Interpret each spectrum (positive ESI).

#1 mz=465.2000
348.1237 (6, C13H22N3O6S+ loss of C5H11NO2), 300.2922 (6), 237.0903 (23), 229.1186 (6, C10H17N2O4+), 217.1353 (7), 213.0872 (6, C9H13N2O4+), 207.1135 (6, C11H15N2O2+), 203.1032 (11, C8H15N2O4+), 201.1227 (10, C9H17N2O3+), 183.1127 (8, C9H15N2O2+), 173.1287 (28, C8H17N2O2+), 173.0563 (19, C6H9N2O4+), 171.1134 (11, C8H15N2O2+), 169.1340 (11, C9H17N2O+), 156.0767 (10, C6H10N3O2+), 150.0587 (27, C5H12NO2S+), 143.1183 (45, C7H15N2O+), 136.0758 (26, C8H10NO+), 129.1023 (12), 127.0498 (8, C5H7N2O2+), 120.0809 (21, C8H10N+), 120.0658 (8, C4H10NO3+), 110.0714 (23, C5H8N3+), 104.0530 (21, C4H10NS+), 102.0550 (11, C4H8NO2+), 101.0712 (6, C4H9N2O+), 88.0394 (7, C3H6NO2+), 87.0555 (23, C3H7N2O+), 86.0965 (100, C5H12N+), 84.0810 (19, C5H10N+), 84.0446 (12, C4H6NO+), 74.0603 (30, C3H8NO+), 72.0811 (61, C4H10N+), 70.0653 (46, C4H8N+), 60.0448 (7, C2H6NO+), 56.0499 (9, C3H6N+)
Interpretation: C18H33N4O8S+; most likely C18H32N4O8S as [M+H]+. No structure assigned. A better scan would help confirm this. (p = 0.86). Retention time: 75 s.
Structure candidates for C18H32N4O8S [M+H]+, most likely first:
  CSCCC(NC(=O)C(CCC(=O)O)NC(=O)C(NC(=O)C(N)CO)C(C)C)C(=O)O (in silico) 0.14
  other 0.86

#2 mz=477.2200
346.1216 (7), 270.1444 (12, C12H20N3O4+), 261.1445 (7, C10H18N6NaO+), 243.1344 (77, C11H19N2O4+), 217.0822 (60, C9H12N3NaO2+•), 202.1264 (7), 201.1237 (41, C9H17N2O3+), 199.0707 (8), 197.1286 (34, C10H17N2O2+), 189.0877 (48), 187.1442 (11, C9H19N2O2+), 183.1134 (12, C9H15N2O2+), 173.1291 (55, C8H17N2O2+), 171.0765 (30, C7H11N2O3+), 154.0495 (12, C7H8NO3+), 147.0768 (6, C5H11N2O3+), 143.1179 (12, C7H15N2O+), 136.0758 (7, C8H10NO+), 132.1024 (36, C6H14NO2+), 130.0497 (8, C5H8NO3+), 129.1021 (35), 129.0662 (12, C5H9N2O2+), 126.0548 (20, C6H8NO2+), 116.0710 (9, C5H10NO2+), 110.0713 (23, C5H8N3+), 104.0529 (7), 102.0550 (27, C4H8NO2+), 101.0707 (7, C4H9N2O+), 87.0553 (10, C3H7N2O+), 86.0965 (100, C5H12N+), 84.0807 (28, C5H10N+), 84.0446 (48, C4H6NO+), 74.0603 (25, C3H8NO+), 72.0811 (83, C4H10N+), 70.0655 (62, C4H8N+), 60.0448 (21, C2H6NO+)
Interpretation: Tentative composition C23H30N6NaO4+. Another ion of the same compound would help confirm this. (p = 0.54). Retention time: 77 s.

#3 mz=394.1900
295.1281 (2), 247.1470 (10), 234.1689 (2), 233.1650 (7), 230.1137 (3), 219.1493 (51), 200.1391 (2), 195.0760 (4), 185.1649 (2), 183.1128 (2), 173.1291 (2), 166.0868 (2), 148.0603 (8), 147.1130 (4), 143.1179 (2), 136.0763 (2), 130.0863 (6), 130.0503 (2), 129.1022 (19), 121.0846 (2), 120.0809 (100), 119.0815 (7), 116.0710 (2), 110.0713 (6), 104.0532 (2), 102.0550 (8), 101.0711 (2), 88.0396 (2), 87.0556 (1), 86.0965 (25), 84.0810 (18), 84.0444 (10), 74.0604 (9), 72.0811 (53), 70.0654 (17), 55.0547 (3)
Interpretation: By mass alone: 130.0863 C6H12NO2+, 120.0809 C8H10N+, 119.0815 C4H11N2O2+, 110.0713 C5H8N3+, 102.0550 C4H8NO2+, 86.0965 C5H12N+, 84.0810 C5H10N+, 84.0444 C4H6NO+, 74.0604 C3H8NO+, 72.0811 C4H10N+, 70.0654 C4H8N+. Retention time: 78 s.

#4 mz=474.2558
357.1776 (3), 345.1325 (5), 286.1393 (7, C12H20N3O5+ loss of C8H16N2O3), 256.1656 (4), 229.1190 (15, C10H17N2O4+), 228.1344 (11, C10H18N3O3+), 215.1401 (4), 215.1028 (7, C9H15N2O4+), 201.1238 (8, C9H17N2O3+), 201.0872 (31, C8H13N2O4+), 200.1395 (8, C9H18N3O2+), 187.1071 (4), 183.1492 (3), 183.1132 (9, C9H15N2O2+), 173.0927 (3), 171.1129 (4, C8H15N2O2+), 157.0973 (12, C7H13N2O2+), 155.0821 (3), 147.1128 (4, C6H15N2O2+), 147.0765 (10, C5H11N2O3+), 143.1180 (4, C7H15N2O+), 141.1030 (3), 130.0501 (4, C5H8NO3+), 129.1024 (28), 118.0863 (4), 110.0713 (4), 102.0551 (12, C4H8NO2+), 101.0711 (10, C4H9N2O+), 90.0549 (4), 86.0966 (99, C5H12N+), 84.0809 (18, C5H10N+), 84.0445 (14, C4H6NO+), 74.0604 (5, C3H8NO+), 72.0811 (100, C4H10N+), 70.0655 (36, C4H8N+), 55.0547 (4)
Interpretation: C20H36N5O8+; most likely C20H35N5O8 as [M+H]+. No structure assigned. (p = 0.75). Retention time: 78 s.

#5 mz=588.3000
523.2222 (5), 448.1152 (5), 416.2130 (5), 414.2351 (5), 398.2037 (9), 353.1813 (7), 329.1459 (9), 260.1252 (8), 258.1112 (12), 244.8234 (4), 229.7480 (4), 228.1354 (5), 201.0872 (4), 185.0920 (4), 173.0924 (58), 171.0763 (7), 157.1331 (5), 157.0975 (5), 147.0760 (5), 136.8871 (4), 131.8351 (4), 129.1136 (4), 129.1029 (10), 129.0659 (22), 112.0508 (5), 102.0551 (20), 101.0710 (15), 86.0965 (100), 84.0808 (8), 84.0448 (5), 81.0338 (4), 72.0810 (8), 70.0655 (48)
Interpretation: By mass alone: 173.0924 C7H13N2O3+, 171.0763 C7H11N2O3+, 129.0659 C5H9N2O2+, 112.0508 C4H6N3O+, 102.0551 C4H8NO2+, 101.0710 C4H9N2O+, 86.0965 C5H12N+, 84.0808 C5H10N+, 84.0448 C4H6NO+, 72.0810 C4H10N+, 70.0655 C4H8N+. Retention time: 78 s.

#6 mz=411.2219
411.2228 (100, C17H32N4NaO6+ precursor), 350.9383 (4), 349.2214 (8, C16H30N4NaO3+ loss of CH2O3), 310.1733 (38, C13H25N3NaO4+ loss of C4H7NO2), 292.1625 (15, C13H23N3NaO3+ loss of C4H9NO3), 264.1678 (33, C12H23N3NaO2+ loss of C5H9NO4), 229.1177 (6, C10H17N2O4+ loss of C7H15N2NaO2), 225.1533 (3), 223.1084 (5, C11H15N2O3+ loss of C6H17N2NaO3), 215.1399 (6), 211.1063 (18, C8H16N2NaO3+), 201.1233 (20, C9H17N2O3+), 187.1077 (5, C8H15N2O3+), 182.0811 (5, C9H12NO3+), 170.0925 (5, C7H12N3O2+), 166.0862 (17, C9H12NO2+), 158.1440 (4), 136.0759 (29, C8H10NO+), 129.1021 (33), 120.0809 (42, C8H10N+), 118.0865 (3, C5H12NO2+), 116.0707 (5, C5H10NO2+), 110.0714 (20, C5H8N3+), 103.1166 (4), 102.0550 (22, C4H8NO2+), 88.0393 (4, C3H6NO2+), 87.0998 (4), 87.0554 (6, C3H7N2O+), 86.0966 (51, C5H12N+), 84.0808 (49, C5H10N+), 84.0446 (29, C4H6NO+), 74.0603 (3, C3H8NO+), 72.0811 (54, C4H10N+), 70.0655 (50, C4H8N+), 60.0447 (16, C2H6NO+)
Interpretation: C17H32N4NaO6+; most likely C17H32N4O6 as [M+Na]+. No structure assigned. A better scan would help confirm this. (p = 0.90). Retention time: 79 s.

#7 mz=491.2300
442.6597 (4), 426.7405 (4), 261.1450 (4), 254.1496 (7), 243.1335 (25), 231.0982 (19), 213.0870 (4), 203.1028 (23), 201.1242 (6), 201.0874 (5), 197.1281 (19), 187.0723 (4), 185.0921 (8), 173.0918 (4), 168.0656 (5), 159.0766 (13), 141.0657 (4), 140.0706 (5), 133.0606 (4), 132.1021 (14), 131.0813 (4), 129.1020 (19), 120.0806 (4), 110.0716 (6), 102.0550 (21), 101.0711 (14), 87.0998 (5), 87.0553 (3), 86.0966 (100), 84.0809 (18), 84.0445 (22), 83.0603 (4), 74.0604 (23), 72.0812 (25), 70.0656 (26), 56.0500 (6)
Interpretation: By mass alone: 159.0766 C6H11N2O3+, 140.0706 C7H10NO2+, 132.1021 C6H14NO2+, 110.0716 C5H8N3+, 102.0550 C4H8NO2+, 101.0711 C4H9N2O+, 86.0966 C5H12N+, 84.0809 C5H10N+, 84.0445 C4H6NO+, 74.0604 C3H8NO+, 72.0812 C4H10N+, 70.0656 C4H8N+, 56.0500 C3H6N+. Retention time: 79 s.

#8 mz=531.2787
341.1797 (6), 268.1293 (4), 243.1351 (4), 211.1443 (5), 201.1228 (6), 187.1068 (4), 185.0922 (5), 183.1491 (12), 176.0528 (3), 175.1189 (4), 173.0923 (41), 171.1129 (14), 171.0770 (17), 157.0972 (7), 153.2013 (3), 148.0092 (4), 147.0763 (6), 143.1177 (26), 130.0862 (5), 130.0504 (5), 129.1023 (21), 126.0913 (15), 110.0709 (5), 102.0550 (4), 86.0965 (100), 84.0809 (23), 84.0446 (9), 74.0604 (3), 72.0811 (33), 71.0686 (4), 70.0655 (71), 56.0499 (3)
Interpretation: By mass alone: 173.0923 C7H13N2O3+, 171.0770 C7H11N2O3+, 157.0972 C7H13N2O2+, 147.0763 C5H11N2O3+, 130.0504 C5H8NO3+, 126.0913 C7H12NO+, 86.0965 C5H12N+, 84.0809 C5H10N+, 84.0446 C4H6NO+, 72.0811 C4H10N+, 70.0655 C4H8N+. Retention time: 79 s.

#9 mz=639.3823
639.3903 (38, C29H51N8O8+ precursor), 423.6838 (6), 396.2270 (11, C20H32N2O6+•), 358.2100 (8), 351.2059 (7), 341.1808 (11), 325.1845 (8), 282.1815 (6, C14H24N3O3+), 264.1709 (24, C14H22N3O2+), 244.1658 (62, C11H22N3O3+), 226.1555 (10, C11H20N3O2+), 211.1456 (9), 183.1495 (10, C10H19N2O+), 169.0973 (65, C8H13N2O2+), 147.1132 (20, C6H15N2O2+), 141.1021 (64, C7H13N2O+), 135.1436 (5), 129.1023 (12), 120.0810 (5, C8H10N+), 110.0709 (7, C5H8N3+), 104.1205 (5), 86.0965 (23, C5H12N+), 84.0810 (22, C5H10N+), 70.0654 (100, C4H8N+), 56.9593 (5)
Interpretation: Tentatively CC(C)CC(NC(=O)C1CCCN1C(=O)C(C)N)C(=O)NC(CC(N)=O)C(=O)N1CCCC1C(=O)NC(CCCCN)C(=O)O or a related isomer (C29H50N8O8, [M+H]+). Class: Peptidomimetics. (p = 0.52). Retention time: 79 s.
Structure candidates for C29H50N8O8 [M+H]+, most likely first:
  CC(C)CC(NC(=O)C1CCCN1C(=O)C(C)N)C(=O)NC(CC(N)=O)C(=O)N1CCCC1C(=O)NC(CCCCN)C(=O)O 0.28
  other 0.72

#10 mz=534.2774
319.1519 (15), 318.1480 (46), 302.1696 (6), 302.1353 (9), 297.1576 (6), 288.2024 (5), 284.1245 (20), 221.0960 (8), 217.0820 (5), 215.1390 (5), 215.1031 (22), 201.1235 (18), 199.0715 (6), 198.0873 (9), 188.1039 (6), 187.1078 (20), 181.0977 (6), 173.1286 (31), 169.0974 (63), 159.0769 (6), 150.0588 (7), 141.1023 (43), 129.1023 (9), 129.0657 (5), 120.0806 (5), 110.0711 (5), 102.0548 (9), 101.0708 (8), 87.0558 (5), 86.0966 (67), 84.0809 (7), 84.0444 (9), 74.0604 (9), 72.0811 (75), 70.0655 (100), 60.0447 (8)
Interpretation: By mass alone: 173.1286 C8H17N2O2+, 169.0974 C8H13N2O2+, 159.0769 C6H11N2O3+, 141.1023 C7H13N2O+, 129.0657 C5H9N2O2+, 120.0806 C8H10N+, 110.0711 C5H8N3+, 102.0548 C4H8NO2+, 101.0708 C4H9N2O+, 87.0558 C3H7N2O+, 86.0966 C5H12N+, 84.0809 C5H10N+, 84.0444 C4H6NO+, 74.0604 C3H8NO+, 72.0811 C4H10N+, 70.0655 C4H8N+, 60.0447 C2H6NO+. Retention time: 80 s.

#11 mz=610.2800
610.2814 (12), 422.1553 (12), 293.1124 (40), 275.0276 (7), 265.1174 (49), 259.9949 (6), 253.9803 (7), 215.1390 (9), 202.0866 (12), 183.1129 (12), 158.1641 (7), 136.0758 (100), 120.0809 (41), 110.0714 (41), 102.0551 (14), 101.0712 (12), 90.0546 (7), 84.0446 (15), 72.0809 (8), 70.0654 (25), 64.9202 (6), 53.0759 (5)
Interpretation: By mass alone: 136.0758 C8H10NO+, 120.0809 C8H10N+, 110.0714 C5H8N3+, 102.0551 C4H8NO2+, 101.0712 C4H9N2O+, 90.0546 C3H8NO2+, 84.0446 C4H6NO+, 72.0809 C4H10N+, 70.0654 C4H8N+. Retention time: 80 s.

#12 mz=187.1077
187.1083 (14, C8H15N2O3+ precursor), 170.0602 (4), 164.9846 (6), 159.1131 (1), 146.0602 (35), 144.0810 (6), 142.1229 (1), 141.0659 (4), 134.9739 (1), 118.0652 (8), 116.9636 (1), 114.0916 (1), 102.0549 (4, C4H8NO2+ loss of C4H7NO), 101.0711 (3), 86.0965 (7, C5H12N+ loss of C3H3NO3), 84.0446 (4, C4H6NO+ loss of C4H9NO2), 72.0811 (9, C4H10N+ loss of C4H5NO3), 71.0687 (1), 70.0655 (100, C4H8N+ loss of C4H7NO3), 60.0448 (1), 55.9348 (1)
Interpretation: Tentatively H-pro-ala-oh, CC(NC(=O)C1CCCN1)C(=O)O or a related isomer (C8H14N2O3, [M+H]+). Class: Carboxylic acids and derivatives. (p = 0.62). Retention time: 81 s.
Structure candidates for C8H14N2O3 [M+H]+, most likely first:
  H-pro-ala-oh, CC(NC(=O)C1CCCN1)C(=O)O 0.62
  other 0.38

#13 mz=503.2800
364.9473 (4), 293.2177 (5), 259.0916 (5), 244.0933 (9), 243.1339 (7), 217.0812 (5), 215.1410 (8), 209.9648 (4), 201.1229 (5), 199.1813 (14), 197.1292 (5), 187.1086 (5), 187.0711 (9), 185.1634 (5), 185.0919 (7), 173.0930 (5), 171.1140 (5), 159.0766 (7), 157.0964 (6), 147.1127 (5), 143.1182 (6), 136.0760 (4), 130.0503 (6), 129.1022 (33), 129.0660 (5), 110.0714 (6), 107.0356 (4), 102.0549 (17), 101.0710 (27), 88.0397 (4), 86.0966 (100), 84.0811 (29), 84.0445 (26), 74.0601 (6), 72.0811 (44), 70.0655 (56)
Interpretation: By mass alone: 159.0766 C6H11N2O3+, 143.1182 C7H15N2O+, 130.0503 C5H8NO3+, 110.0714 C5H8N3+, 102.0549 C4H8NO2+, 101.0710 C4H9N2O+, 86.0966 C5H12N+, 84.0811 C5H10N+, 84.0445 C4H6NO+, 74.0601 C3H8NO+, 72.0811 C4H10N+, 70.0655 C4H8N+. Retention time: 82 s.

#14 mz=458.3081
458.3095 (59, C20H40N7O5+ precursor), 253.1662 (4), 245.1128 (5, C10H17N2O5+), 229.1550 (14, C11H21N2O3+), 228.1326 (3), 225.1714 (20, C11H21N4O+), 217.1188 (5, C9H17N2O4+), 211.1445 (3), 203.1019 (4), 187.1451 (3), 183.1497 (8, C10H19N2O+), 175.1192 (5, C6H15N4O2+), 169.0972 (4), 157.1087 (5, C6H13N4O+), 147.1130 (3), 147.0767 (9, C5H11N2O3+), 143.1178 (8, C7H15N2O+), 140.0815 (3), 136.0759 (5, C8H10NO+), 130.0863 (3), 130.0502 (4, C5H8NO3+), 129.1024 (18), 120.0806 (3), 116.0704 (9, C5H10NO2+), 115.0868 (4, C5H11N2O+), 112.0869 (11, C5H10N3+), 110.0714 (17, C5H8N3+), 102.0556 (3), 101.0711 (9, C4H9N2O+), 86.0965 (46, C5H12N+), 84.0809 (22, C5H10N+), 84.0446 (9, C4H6NO+), 74.0604 (16, C3H8NO+), 72.0812 (26, C4H10N+), 70.0655 (100, C4H8N+), 60.0562 (5)
Interpretation: C20H40N7O5+; most likely C20H39N7O5 as [M+H]+. No structure assigned. Class: Polypeptides. A better scan would help confirm this. (p = 0.90). Retention time: 83 s.

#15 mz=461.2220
243.1344 (30, C11H19N2O4+), 235.0933 (9, C8H15N2O6+), 233.1141 (10, C9H17N2O5+), 229.1195 (9, C10H17N2O4+), 201.1233 (12, C9H17N2O3+), 201.0867 (21, C8H13N2O4+), 200.1389 (4), 199.1811 (10, C11H23N2O+), 197.1292 (19, C10H17N2O2+), 187.1445 (9, C9H19N2O2+), 187.1083 (9, C8H15N2O3+), 183.1128 (15, C9H15N2O2+), 182.1283 (7, C9H16N3O+), 173.1286 (10, C8H17N2O2+), 173.0922 (29, C7H13N2O3+), 169.0971 (4, C8H13N2O2+), 155.0814 (13, C7H11N2O2+), 148.0606 (7, C5H10NO4+), 147.1126 (4, C6H15N2O2+), 147.0766 (8, C5H11N2O3+), 132.1020 (20, C6H14NO2+), 130.0499 (9, C5H8NO3+), 129.1023 (21), 129.0659 (4, C5H9N2O2+), 118.0861 (4, C5H12NO2+), 110.0713 (9, C5H8N3+), 102.0550 (34, C4H8NO2+), 101.0712 (4, C4H9N2O+), 88.0396 (4, C3H6NO2+), 87.1000 (4), 86.0966 (100, C5H12N+), 84.0811 (15, C5H10N+), 84.0446 (21, C4H6NO+), 74.0603 (5, C3H8NO+), 72.0811 (64, C4H10N+), 70.0655 (29, C4H8N+)
Interpretation: Tentative composition C19H33N4O9+. A better scan would help confirm this. (p = 0.74). Retention time: 83 s.

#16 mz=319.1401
302.1125 (23, C15H16N3O4+ loss of NH3), 285.0860 (29), 284.1027 (12, C15H14N3O3+ loss of H2O + NH3), 260.1031 (11, C13H14N3O3+ loss of C2H5NO), 256.1076 (3), 243.0755 (22), 239.0826 (3), 225.0677 (4), 216.1135 (11, C12H14N3O+ loss of C3H5NO3), 205.0975 (16, C11H13N2O2+ loss of C4H6N2O2), 189.0736 (4), 188.0709 (100, C11H10NO2+ loss of C4H9N3O2), 187.0861 (8, C11H11N2O+ loss of C4H8N2O3), 170.0603 (4, C11H8NO+ loss of C4H11N3O3), 169.0761 (4, C11H9N2+ loss of C4H10N2O4), 159.0918 (15, C10H11N2+ loss of C5H8N2O4), 147.1135 (4), 146.0599 (21, C9H8NO+ loss of C6H11N3O3), 144.0807 (4, C10H10N+ loss of C5H9N3O4), 136.0751 (5, C8H10NO+ loss of C7H9N3O3), 132.0807 (11, C9H10N+ loss of C6H9N3O4), 130.0861 (4), 130.0652 (43, C9H8N+ loss of C6H11N3O4), 129.1021 (16), 120.0810 (18, C8H10N+ loss of C7H9N3O4), 110.0712 (17, C5H8N3+), 102.0552 (6, C4H8NO2+), 88.0395 (6, C3H6NO2+), 87.0998 (4), 87.0554 (14, C3H7N2O+), 86.0966 (39, C5H12N+), 86.0602 (4), 84.0810 (26, C5H10N+), 84.0446 (10, C4H6NO+), 72.0809 (29, C4H10N+), 70.0655 (43, C4H8N+)
Interpretation: Likely Asn-Trp, NC(=O)CC(N)C(=O)NC(Cc1c[nH]c2ccccc12)C(=O)O or a close isomer (C15H18N4O4, [M+H]+). Class: Carboxylic acids and derivatives. (p = 0.74). Retention time: 83 s.
Structure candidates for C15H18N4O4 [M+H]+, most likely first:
  Asn-Trp, NC(=O)CC(N)C(=O)NC(Cc1c[nH]c2ccccc12)C(=O)O 0.74
  other 0.26

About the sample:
Species: Mus musculus
Acquired on: Q Exactive
Extract: methanol-water (1:1)
Method: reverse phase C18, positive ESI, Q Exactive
Title: ABX 3D Mouse Plates 1-16
